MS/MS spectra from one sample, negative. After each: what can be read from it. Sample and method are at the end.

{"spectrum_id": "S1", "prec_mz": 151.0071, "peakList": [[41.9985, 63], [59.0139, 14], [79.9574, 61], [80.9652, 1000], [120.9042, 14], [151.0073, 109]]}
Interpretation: Likely 3-oxobutane-1-sulfonic acid, CC(=O)CCS(=O)(=O)O (C4H8O4S, [M-H]-). Class: Organic sulfonic acids and derivatives. Estimated probability 0.76. tR 95 s. CE 77.
Candidates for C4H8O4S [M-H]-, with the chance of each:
3-oxobutane-1-sulfonic acid, CC(=O)CCS(=O)(=O)O (76%)
none of these (24%)
Peak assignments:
151.0073 = C4H7O4S- (precursor)
80.9652 = HO3S- (loss of C4H6O)

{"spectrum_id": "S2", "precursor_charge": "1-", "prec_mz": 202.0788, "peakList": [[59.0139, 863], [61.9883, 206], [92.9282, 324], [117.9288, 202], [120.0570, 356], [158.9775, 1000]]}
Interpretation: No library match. No formula scored well. tR 95 s. CE 77.

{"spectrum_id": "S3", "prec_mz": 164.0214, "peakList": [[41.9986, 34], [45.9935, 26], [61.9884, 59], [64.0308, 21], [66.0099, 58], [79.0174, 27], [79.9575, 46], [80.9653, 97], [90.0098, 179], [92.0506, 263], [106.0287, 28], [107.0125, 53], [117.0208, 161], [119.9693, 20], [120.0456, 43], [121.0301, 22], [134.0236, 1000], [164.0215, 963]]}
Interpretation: The ion is C5H2N5O2-. tR 95 s. CE 77.

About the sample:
Organism or sample type: Mus musculus
Instrument: Thermo orbitrap exploris 240
Preparation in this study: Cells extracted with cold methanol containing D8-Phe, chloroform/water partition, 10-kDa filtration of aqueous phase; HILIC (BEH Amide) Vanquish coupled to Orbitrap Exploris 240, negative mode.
Run details: treatment: 13C-labelled BCAA (Leu, Ile, Val) tracer; time: 24 h; material: differentiated brown adipocytes; genotype: control (empty vector); chromatography: HILIC; ACQUITY UPLC BEH Amide (100 × 2.1mm, 1.7um)
Title: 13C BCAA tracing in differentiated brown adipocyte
